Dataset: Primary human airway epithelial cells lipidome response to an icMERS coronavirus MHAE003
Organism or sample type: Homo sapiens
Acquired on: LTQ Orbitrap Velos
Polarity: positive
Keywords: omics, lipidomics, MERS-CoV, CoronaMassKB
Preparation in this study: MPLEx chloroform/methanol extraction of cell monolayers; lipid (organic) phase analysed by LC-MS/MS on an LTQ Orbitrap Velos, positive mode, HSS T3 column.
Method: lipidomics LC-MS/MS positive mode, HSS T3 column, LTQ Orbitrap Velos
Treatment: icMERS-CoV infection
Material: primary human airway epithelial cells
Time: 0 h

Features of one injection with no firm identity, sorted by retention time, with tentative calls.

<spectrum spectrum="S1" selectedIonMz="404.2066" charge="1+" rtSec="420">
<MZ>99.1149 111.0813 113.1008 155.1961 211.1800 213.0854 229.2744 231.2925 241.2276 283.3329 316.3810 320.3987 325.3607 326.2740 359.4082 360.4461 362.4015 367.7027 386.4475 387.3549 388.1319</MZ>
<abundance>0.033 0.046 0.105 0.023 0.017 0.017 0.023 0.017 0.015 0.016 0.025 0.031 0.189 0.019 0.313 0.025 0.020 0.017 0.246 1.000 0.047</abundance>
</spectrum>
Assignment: Tentative composition C22H30NO6+. This scan alone may not settle the call. Much of the strong signal is not assigned to this ion.

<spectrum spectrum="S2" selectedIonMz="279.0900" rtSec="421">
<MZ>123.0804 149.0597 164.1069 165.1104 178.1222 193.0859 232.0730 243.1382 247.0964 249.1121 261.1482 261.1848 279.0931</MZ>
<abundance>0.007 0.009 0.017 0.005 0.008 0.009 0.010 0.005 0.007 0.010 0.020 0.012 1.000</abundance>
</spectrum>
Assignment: Reads as calcium adduct ion (CaC10H22NO3Cl+). (p = 0.51)

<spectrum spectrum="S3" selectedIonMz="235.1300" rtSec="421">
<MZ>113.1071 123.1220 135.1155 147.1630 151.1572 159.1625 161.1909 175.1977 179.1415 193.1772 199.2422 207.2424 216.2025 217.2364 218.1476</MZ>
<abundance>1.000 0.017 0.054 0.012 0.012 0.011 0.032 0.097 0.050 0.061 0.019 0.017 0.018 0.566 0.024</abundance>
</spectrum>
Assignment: Ion formula C12H20NaO3+; adduct and structure open. This ion alone may not settle the call. Much of the strong signal is not assigned to this ion.

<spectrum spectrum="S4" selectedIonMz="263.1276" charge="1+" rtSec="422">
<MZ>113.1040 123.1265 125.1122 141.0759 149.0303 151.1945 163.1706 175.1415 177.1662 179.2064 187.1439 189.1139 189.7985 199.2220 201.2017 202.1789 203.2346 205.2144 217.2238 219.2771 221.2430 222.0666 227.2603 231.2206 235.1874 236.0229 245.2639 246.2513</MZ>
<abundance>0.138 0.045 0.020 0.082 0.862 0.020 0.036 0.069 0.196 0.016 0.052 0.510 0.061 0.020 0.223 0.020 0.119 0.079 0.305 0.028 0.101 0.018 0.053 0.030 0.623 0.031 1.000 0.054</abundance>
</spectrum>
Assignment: Ion formula C15H19O4+; adduct and structure open. This scan alone may not settle the call. Much of the strong signal is not assigned to this ion.

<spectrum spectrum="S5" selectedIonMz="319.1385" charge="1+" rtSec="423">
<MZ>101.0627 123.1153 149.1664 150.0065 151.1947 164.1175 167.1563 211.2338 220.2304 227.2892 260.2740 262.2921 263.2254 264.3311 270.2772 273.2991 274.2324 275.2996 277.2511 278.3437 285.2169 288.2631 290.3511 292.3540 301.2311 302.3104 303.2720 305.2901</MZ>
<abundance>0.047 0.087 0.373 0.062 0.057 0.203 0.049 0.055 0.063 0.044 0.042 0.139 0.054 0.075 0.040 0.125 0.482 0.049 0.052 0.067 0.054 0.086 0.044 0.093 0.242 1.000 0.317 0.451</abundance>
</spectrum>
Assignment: Tentative composition C14H23O8+. This scan alone may not settle the call. Much of the strong signal is not assigned to this ion.

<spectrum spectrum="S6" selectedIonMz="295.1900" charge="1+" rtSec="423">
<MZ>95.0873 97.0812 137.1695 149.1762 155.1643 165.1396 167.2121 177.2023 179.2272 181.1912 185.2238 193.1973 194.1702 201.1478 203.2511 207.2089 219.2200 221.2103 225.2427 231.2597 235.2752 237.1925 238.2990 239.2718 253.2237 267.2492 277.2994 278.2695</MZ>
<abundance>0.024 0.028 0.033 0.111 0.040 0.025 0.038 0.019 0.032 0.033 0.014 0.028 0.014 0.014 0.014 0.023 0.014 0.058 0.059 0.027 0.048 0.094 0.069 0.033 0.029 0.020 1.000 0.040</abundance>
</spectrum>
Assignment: Ion formula C17H27O4+; adduct and structure open. This scan alone may not settle the call. Much of the strong signal is not assigned to this ion.

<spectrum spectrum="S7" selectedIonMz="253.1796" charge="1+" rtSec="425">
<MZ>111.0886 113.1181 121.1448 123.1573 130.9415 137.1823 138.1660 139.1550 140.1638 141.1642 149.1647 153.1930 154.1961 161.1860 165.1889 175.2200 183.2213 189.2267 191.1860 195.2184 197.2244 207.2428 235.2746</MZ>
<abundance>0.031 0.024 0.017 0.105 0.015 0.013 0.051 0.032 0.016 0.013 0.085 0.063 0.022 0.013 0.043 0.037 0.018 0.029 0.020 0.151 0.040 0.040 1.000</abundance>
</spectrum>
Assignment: Ion formula C15H25O3+; adduct and structure open. This scan alone may not settle the call. Much of the strong signal is not assigned to this ion.

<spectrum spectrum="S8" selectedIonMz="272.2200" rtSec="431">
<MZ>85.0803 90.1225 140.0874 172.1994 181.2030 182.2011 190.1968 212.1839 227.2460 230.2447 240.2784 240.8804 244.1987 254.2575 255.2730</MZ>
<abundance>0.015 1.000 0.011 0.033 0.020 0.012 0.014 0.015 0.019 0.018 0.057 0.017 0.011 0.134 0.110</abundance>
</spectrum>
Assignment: Ion formula C15H30NO3+; adduct and structure open. This scan alone may not settle the call. Much of the strong signal is not assigned to this ion.

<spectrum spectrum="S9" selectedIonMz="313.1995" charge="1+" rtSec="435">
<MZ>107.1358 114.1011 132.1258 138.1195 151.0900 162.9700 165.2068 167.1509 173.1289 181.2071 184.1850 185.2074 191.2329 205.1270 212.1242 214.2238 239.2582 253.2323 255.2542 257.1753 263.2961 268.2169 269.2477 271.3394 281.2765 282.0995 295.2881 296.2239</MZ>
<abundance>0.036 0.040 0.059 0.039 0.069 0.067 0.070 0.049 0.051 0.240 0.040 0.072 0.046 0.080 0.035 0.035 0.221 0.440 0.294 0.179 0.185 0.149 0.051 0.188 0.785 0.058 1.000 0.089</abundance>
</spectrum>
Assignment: Tentative composition C17H29O5+. This scan alone may not settle the call. Much of the strong signal is not assigned to this ion.

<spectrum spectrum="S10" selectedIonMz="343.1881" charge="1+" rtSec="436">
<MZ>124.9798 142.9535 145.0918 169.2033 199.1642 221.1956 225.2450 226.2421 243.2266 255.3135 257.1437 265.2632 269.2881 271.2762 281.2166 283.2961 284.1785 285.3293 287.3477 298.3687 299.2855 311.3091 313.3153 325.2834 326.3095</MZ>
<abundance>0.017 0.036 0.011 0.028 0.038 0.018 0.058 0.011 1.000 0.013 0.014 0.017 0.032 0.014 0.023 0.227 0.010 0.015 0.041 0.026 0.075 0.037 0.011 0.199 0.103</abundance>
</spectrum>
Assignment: Tentative composition C14H32O7P+. This scan alone may not settle the call. Much of the strong signal is not assigned to this ion.

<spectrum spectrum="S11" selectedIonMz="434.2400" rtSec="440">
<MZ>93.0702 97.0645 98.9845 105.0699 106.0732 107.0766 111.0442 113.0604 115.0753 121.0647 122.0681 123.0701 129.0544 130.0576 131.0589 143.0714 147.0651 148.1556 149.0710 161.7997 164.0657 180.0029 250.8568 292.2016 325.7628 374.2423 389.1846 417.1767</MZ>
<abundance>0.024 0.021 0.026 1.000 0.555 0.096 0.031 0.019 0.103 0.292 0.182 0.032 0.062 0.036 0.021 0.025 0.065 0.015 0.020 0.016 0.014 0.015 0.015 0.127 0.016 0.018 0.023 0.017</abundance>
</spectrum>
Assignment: Fragments with one fitting formula: 121.0647 C8H9O+, 115.0753 C6H11O2+, 105.0699 C8H9+. Candidate ion formulas, none certain: C19H37N3O6P+, score 0.30.

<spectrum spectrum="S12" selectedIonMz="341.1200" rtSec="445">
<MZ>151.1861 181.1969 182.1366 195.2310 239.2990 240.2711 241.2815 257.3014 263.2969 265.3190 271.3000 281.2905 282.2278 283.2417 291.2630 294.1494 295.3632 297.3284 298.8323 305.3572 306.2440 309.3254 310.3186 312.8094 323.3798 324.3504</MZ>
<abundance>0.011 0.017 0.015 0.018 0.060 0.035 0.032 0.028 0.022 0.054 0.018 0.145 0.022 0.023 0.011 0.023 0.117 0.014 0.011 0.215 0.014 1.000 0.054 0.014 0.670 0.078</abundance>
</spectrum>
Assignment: Ion formula C14H22NaO8+; adduct and structure open. This scan alone may not settle the call. Much of the strong signal is not assigned to this ion.

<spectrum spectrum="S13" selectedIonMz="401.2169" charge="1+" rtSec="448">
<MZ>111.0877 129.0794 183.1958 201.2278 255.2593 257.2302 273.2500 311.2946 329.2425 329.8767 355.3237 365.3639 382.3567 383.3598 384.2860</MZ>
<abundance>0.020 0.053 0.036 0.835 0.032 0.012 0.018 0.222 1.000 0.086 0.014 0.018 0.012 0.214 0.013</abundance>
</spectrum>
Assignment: Ion formula C20H33O8+; adduct and structure open. This scan alone may not settle the call. Much of the strong signal is not assigned to this ion.

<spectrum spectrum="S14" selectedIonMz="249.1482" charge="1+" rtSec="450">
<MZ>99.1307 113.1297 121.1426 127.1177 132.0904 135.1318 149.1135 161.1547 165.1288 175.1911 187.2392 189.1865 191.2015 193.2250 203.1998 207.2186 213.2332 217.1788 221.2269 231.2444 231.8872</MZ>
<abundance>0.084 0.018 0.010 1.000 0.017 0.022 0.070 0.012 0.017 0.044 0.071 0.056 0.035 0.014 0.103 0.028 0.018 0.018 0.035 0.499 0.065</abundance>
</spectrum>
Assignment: Ion formula C15H21O3+; adduct and structure open. This scan alone may not settle the call. Much of the strong signal is not assigned to this ion.

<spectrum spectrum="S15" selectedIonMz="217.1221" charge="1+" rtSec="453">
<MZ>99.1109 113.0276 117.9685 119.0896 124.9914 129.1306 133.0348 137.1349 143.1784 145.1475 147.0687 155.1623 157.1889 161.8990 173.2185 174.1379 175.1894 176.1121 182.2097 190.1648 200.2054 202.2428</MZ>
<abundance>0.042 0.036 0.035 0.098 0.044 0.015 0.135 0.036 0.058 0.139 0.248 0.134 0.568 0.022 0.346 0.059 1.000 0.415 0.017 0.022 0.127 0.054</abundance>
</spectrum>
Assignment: Ion formula C14H17O2+; adduct and structure open. This scan alone may not settle the call. Much of the strong signal is not assigned to this ion.
